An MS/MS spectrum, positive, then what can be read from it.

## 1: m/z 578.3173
(501.2687, 100.0) (C25H41O10+ (loss of C2H7NO2));
(201.1629, 97.3) (C15H21+);
(133.0847, 46.5) (C6H13O3+);
(575.3763, 45.6);
(261.1839, 42.0) (C17H25O2+);
(89.0596, 40.3) (C4H9O2+);
(145.1010, 23.3) (C11H13+);
(177.1109, 22.7);
(576.3814, 19.7);
(103.0745, 18.9) (C5H11O2+)
Result: Best ion formula, uncertain: C27H48NO12+. RT 5.6 min.

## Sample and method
Species: Homo sapiens
MS platform: maXis
Study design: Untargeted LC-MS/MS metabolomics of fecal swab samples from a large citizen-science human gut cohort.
Material: feces
Extract: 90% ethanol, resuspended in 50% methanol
Study: AmericanGut3K dataset
Tags: Fecal
MassIVE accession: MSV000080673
